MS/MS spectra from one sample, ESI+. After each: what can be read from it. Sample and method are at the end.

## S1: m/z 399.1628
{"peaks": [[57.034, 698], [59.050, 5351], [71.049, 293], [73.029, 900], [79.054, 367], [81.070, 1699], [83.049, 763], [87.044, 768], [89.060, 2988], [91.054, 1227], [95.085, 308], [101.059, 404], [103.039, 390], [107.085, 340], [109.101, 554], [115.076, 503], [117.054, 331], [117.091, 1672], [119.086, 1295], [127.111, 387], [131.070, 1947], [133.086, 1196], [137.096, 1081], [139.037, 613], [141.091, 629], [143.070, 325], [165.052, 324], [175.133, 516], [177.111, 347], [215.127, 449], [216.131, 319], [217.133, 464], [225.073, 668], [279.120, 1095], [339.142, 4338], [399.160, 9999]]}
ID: Losses from the precursor: C2H4O2 to 339.142. Fragments with one fitting formula: 141.091 C8H13O2+, 137.096 C9H13O+, 131.070 C6H11O3+, 119.086 C9H11+, 117.091 C6H13O2+, 117.054 C5H9O3+, 115.076 C6H11O2+, 109.101 C8H13+, 107.085 C8H11+, 103.039 C4H7O3+, 95.085 C7H11+, 91.054 C7H7+, 89.060 C4H9O2+, 87.044 C4H7O2+, 83.049 C5H7O+, 81.070 C6H9+, 79.054 C6H7+, 73.029 C3H5O2+, 71.049 C4H7O+, 59.050 C3H7O+, 57.034 C3H5O+. Commonly read as 91.054 (benzyl or tropylium), 89.060 (polyethylene glycol unit), though other structures fit. Tentative formulas, best first: C17H28NaO9+ 0.37. It comes off at 229 s.

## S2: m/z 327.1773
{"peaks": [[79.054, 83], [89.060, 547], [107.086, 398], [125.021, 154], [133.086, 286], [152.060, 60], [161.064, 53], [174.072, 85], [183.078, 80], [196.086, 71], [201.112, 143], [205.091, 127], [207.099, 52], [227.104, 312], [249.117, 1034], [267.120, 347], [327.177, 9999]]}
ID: Likely formula C15H28O6 ([M+Na]+, ion C15H28NaO6+). A better scan would help confirm this. It comes off at 232 s.
Peak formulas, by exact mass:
- 79.054 C6H7+
- 89.060 C4H9O2+
- 107.086 C8H11+
- 125.021 C4H6NaO3+
- 201.112 C10H17O4+
- 207.099 C10H16NaO3+
- 267.120 C12H20NaO5+ (C3H8O lost)
- 327.177 C15H28NaO6+ precursor

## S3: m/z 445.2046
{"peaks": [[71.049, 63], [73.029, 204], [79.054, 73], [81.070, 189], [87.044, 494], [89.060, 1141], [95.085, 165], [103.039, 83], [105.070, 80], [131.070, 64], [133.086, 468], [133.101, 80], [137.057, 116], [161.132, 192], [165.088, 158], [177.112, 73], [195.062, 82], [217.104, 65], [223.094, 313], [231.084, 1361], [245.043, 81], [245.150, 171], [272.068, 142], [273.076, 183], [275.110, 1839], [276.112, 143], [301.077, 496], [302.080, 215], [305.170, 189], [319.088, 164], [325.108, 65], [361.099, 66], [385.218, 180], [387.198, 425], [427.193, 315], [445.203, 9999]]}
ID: Likely formula C19H34O10 ([M+Na]+, ion C19H34NaO10+). It comes off at 235 s.
Peak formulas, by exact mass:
- 73.029 C3H5O2+
- 81.070 C6H9+
- 87.044 C4H7O2+
- 89.060 C4H9O2+
- 95.085 C7H11+
- 103.039 C4H7O3+
- 105.070 C8H9+
- 137.057 C6H10NaO2+
- 161.132 C12H17+
- 165.088 C8H14NaO2+
- 195.062 C8H12NaO4+
- 223.094 C10H16NaO4+
- 231.084 C8H16NaO6+
- 275.110 C10H20NaO7+
- 387.198 C17H32NaO8+ (C2H2O2 lost)
- 427.193 C19H32NaO9+ (H2O lost)
- 445.203 C19H34NaO10+ precursor

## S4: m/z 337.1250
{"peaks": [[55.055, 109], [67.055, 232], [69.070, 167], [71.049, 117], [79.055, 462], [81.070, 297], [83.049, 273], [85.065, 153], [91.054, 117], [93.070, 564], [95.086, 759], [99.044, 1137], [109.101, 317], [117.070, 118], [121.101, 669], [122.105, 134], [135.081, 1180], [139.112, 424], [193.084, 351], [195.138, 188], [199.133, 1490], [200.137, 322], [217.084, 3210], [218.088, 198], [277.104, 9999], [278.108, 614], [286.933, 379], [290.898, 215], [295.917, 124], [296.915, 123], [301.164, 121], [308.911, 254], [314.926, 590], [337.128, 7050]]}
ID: Losses from the precursor: C2H4O2 to 277.104. Fragments with one fitting formula: 135.081 C9H11O+, 121.101 C9H13+, 99.044 C5H7O2+, 95.086 C7H11+, 93.070 C7H9+. Tentative formulas, best first: C15H22NaO7+ 0.19. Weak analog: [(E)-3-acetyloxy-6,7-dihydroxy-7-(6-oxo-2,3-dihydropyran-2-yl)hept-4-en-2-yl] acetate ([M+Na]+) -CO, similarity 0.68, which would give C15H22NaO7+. It comes off at 236 s.

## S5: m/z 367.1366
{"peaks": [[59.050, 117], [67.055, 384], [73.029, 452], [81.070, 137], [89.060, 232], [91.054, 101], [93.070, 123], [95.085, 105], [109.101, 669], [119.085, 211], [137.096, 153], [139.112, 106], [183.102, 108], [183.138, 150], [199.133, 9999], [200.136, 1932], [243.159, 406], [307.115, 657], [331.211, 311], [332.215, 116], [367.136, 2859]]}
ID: Likely formula C16H24O8 ([M+Na]+, ion C16H24NaO8+). It comes off at 238 s.
Peak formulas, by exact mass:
- 73.029 C3H5O2+
- 109.101 C8H13+
- 199.133 C11H19O3+
- 243.159 C13H23O4+
- 307.115 C14H20NaO6+ (C2H4O2 lost)
- 367.136 C16H24NaO8+ precursor

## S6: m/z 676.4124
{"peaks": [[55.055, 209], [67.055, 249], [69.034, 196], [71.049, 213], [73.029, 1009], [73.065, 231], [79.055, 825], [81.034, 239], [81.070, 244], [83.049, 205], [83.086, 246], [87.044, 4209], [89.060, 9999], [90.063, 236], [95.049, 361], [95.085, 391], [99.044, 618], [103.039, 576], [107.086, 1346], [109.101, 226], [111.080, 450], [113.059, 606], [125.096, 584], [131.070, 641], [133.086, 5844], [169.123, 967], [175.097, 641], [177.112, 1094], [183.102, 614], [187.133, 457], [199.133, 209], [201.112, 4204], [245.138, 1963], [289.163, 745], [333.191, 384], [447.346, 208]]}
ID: Likely formula C30H58O15 ([M+NH4]+, ion C30H62NO15+). It comes off at 238 s.
Peak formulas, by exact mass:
- 73.029 C3H5O2+
- 79.055 C6H7+
- 87.044 C4H7O2+
- 89.060 C4H9O2+
- 99.044 C5H7O2+
- 103.039 C4H7O3+
- 107.086 C8H11+
- 111.080 C7H11O+
- 113.059 C6H9O2+
- 125.096 C8H13O+
- 131.070 C6H11O3+
- 169.123 C10H17O2+
- 175.097 C8H15O4+
- 177.112 C8H17O4+
- 183.102 C10H15O3+
- 187.133 C10H19O3+
- 201.112 C10H17O4+
- 245.138 C12H21O5+
Possible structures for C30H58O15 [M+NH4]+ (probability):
- O=C(O)CCCCCCC(=O)OCCOCCOCCOCCOCCOCCOCCOCCOCCOCCOCCO (in silico): 0.07
- O=C(CCCCCCC(=O)OCCOCCOCCOCCOCCOCCO)OCCOCCOCCOCCOCCO (in silico): 0.04
- none of these: 0.89

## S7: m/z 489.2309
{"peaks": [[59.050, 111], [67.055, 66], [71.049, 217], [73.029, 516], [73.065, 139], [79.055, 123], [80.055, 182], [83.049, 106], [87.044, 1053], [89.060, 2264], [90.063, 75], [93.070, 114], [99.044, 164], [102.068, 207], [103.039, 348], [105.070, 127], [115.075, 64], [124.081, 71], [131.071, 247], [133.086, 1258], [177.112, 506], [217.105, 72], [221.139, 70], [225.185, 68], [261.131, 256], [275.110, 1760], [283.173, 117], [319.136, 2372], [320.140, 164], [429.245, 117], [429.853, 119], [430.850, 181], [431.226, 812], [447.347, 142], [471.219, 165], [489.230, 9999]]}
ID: Likely formula C21H38O11 ([M+Na]+, ion C21H38NaO11+). It comes off at 239 s.
Peak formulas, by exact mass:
- 59.050 C3H7O+
- 71.049 C4H7O+
- 73.029 C3H5O2+
- 73.065 C4H9O+
- 79.055 C6H7+
- 83.049 C5H7O+
- 87.044 C4H7O2+
- 89.060 C4H9O2+
- 93.070 C7H9+
- 99.044 C5H7O2+
- 103.039 C4H7O3+
- 105.070 C8H9+
- 131.071 C6H11O3+
- 177.112 C8H17O4+
- 261.131 C10H22NaO6+
- 275.110 C10H20NaO7+
- 319.136 C12H24NaO8+
- 471.219 C21H36NaO10+ (H2O lost)
- 489.230 C21H38NaO11+ precursor

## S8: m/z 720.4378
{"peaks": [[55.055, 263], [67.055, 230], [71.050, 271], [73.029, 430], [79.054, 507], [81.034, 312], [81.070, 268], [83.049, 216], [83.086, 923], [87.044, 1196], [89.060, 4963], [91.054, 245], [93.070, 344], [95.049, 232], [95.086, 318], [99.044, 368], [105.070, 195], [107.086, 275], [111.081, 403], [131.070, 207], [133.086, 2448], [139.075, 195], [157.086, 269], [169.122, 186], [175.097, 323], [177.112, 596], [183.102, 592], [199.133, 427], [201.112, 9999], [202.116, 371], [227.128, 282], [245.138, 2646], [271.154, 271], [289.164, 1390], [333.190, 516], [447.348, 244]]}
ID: Likely formula C32H62O16 ([M+NH4]+, ion C32H66NO16+). It comes off at 240 s.
Peak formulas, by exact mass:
- 73.029 C3H5O2+
- 79.054 C6H7+
- 83.086 C6H11+
- 87.044 C4H7O2+
- 89.060 C4H9O2+
- 111.081 C7H11O+
- 177.112 C8H17O4+
- 183.102 C10H15O3+
- 199.133 C11H19O3+
- 201.112 C10H17O4+
- 245.138 C12H21O5+
- 289.164 C14H25O6+
- 333.190 C16H29O7+
Possible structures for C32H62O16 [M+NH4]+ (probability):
- O=C(CCCCCCC(=O)OCCOCCOCCOCCOCCOCCO)OCCOCCOCCOCCOCCOCCO (in silico): 0.08
- O=C(O)CCCCCCC(=O)OCCOCCOCCOCCOCCOCCOCCOCCOCCOCCOCCOCCO (in silico): 0.08
- none of these: 0.84

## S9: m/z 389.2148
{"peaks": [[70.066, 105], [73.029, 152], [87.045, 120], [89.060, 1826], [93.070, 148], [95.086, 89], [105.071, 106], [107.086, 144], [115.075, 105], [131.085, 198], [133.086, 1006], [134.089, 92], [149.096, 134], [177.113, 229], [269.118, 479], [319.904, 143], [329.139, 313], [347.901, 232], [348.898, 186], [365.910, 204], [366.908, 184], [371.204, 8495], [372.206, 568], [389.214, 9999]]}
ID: Losses from the precursor: H2O to 371.204. Fragments with one fitting formula: 89.060 C4H9O2+. Commonly read as 89.060 (polyethylene glycol unit), though other structures fit. It comes off at 241 s.

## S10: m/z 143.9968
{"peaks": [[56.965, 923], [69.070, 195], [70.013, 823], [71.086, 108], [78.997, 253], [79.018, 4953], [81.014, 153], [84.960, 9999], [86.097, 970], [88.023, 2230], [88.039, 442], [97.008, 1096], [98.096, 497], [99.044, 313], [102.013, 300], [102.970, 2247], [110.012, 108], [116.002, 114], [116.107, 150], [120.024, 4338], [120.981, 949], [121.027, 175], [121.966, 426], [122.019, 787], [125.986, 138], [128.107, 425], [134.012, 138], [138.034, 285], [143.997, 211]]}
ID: Reads as inorganic or metal-containing ion. A better scan would help confirm this. It comes off at 242 s.

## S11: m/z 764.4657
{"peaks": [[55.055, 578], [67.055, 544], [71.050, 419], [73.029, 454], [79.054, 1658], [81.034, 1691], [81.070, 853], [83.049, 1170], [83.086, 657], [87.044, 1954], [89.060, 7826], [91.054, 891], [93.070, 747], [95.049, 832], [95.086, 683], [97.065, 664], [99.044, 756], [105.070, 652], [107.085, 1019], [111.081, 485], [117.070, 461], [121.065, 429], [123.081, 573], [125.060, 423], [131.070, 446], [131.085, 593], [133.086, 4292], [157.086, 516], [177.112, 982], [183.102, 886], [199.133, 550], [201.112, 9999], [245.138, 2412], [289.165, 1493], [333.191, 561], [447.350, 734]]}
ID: Ion formula probably C34H70NO17+. It comes off at 242 s.
Peak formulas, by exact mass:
- 55.055 C4H7+
- 67.055 C5H7+
- 71.050 C4H7O+
- 73.029 C3H5O2+
- 79.054 C6H7+
- 81.034 C5H5O+
- 81.070 C6H9+
- 83.049 C5H7O+
- 83.086 C6H11+
- 87.044 C4H7O2+
- 89.060 C4H9O2+
- 91.054 C7H7+
- 93.070 C7H9+
- 95.049 C6H7O+
- 95.086 C7H11+
- 97.065 C6H9O+
- 99.044 C5H7O2+
- 105.070 C8H9+
- 107.085 C8H11+
- 111.081 C7H11O+
- 117.070 C9H9+
- 121.065 C8H9O+
- 123.081 C8H11O+
- 125.060 C7H9O2+
- 131.070 C6H11O3+
- 131.085 C10H11+
- 157.086 C8H13O3+
- 177.112 C8H17O4+
- 183.102 C10H15O3+
- 199.133 C11H19O3+
- 201.112 C10H17O4+
- 245.138 C12H21O5+
- 289.165 C14H25O6+
- 333.191 C16H29O7+
Possible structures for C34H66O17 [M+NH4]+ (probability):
- O=C(O)CCCCCCC(=O)OCCOCCOCCOCCOCCOCCOCCOCCOCCOCCOCCOCCOCCO (in silico): 0.17
- none of these: 0.83

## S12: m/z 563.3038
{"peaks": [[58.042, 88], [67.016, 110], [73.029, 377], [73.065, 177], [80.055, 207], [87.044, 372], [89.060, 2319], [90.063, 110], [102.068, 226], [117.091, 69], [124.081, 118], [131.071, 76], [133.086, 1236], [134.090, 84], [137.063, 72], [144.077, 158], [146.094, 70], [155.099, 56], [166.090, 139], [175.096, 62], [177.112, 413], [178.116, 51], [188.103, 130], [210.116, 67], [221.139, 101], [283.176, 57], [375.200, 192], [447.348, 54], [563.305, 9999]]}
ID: Likely formula C25H48O12 ([M+Na]+, ion C25H48NaO12+). Another ion of the same compound would help confirm this. It comes off at 242 s.
Peak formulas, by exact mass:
- 67.016 C2H4NaO+
- 73.029 C3H5O2+
- 73.065 C4H9O+
- 87.044 C4H7O2+
- 89.060 C4H9O2+
- 177.112 C8H17O4+
- 221.139 C10H21O5+
- 563.305 C25H48NaO12+ precursor

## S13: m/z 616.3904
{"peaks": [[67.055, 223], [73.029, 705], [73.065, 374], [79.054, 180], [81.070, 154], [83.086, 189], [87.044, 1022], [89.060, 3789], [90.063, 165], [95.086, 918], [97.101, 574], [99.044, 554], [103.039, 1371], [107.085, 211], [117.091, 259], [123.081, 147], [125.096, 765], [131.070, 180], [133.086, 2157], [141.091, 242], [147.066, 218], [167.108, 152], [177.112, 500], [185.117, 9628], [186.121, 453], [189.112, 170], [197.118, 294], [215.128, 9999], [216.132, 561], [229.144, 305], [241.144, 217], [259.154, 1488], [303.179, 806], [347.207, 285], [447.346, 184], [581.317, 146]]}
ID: Fragments with one fitting formula: 125.096 C8H13O+, 103.039 C4H7O3+, 99.044 C5H7O2+, 97.101 C7H13+, 95.086 C7H11+, 89.060 C4H9O2+, 87.044 C4H7O2+, 73.029 C3H5O2+. Commonly read as 89.060 (polyethylene glycol unit), though other structures fit. It comes off at 246 s.

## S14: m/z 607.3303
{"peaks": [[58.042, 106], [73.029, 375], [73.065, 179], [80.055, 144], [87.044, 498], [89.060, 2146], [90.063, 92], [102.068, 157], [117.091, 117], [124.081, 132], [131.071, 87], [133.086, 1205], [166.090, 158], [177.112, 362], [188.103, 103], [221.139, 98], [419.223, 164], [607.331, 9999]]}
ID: Ion formula probably C29H51O13+. A better scan would help confirm this. It comes off at 246 s.
Peak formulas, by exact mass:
- 73.029 C3H5O2+
- 73.065 C4H9O+
- 87.044 C4H7O2+
- 89.060 C4H9O2+
- 117.091 C6H13O2+
- 131.071 C6H11O3+
- 177.112 C8H17O4+
- 221.139 C10H21O5+
- 607.331 C29H51O13+ precursor
Possible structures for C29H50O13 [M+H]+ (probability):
- O=Cc1ccc(OCCOCCOCCOCCOCCOCCOCCOCCOCCOCCOCCO)cc1: 0.15
- none of these: 0.85

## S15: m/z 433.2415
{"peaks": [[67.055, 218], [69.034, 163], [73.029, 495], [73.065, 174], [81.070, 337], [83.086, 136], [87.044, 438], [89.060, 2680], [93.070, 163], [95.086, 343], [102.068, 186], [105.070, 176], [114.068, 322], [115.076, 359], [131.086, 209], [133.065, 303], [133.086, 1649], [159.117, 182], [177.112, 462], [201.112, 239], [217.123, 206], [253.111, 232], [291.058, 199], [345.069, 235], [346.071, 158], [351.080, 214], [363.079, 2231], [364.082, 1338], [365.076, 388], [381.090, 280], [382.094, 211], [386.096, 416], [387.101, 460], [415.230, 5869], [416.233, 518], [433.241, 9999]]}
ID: Losses from the precursor: H2O to 415.230. Fragments with one fitting formula: 115.076 C6H11O2+, 95.086 C7H11+, 89.060 C4H9O2+, 87.044 C4H7O2+, 81.070 C6H9+, 73.029 C3H5O2+. Commonly read as 89.060 (polyethylene glycol unit), though other structures fit. It comes off at 247 s.

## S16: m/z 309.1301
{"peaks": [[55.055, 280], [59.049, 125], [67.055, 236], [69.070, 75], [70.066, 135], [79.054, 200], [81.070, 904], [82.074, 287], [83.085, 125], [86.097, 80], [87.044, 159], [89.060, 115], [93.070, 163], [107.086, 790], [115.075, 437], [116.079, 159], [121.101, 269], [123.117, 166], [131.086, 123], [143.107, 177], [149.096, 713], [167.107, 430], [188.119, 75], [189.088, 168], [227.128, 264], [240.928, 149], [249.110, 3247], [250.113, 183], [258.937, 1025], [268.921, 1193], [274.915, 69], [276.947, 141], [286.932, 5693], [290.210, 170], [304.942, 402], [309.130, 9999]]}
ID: Ion formula probably C14H22NaO6+. A better scan would help confirm this. It comes off at 248 s.

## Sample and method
Species: Homo sapiens
Acquired on: Q Exactive
Study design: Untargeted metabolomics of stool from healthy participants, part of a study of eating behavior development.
Run details: method: C18 RP-UHPLC, Q Exactive, positive mode; material: stool; extract: ethanol-water (9:1); clinical group: healthy
Title: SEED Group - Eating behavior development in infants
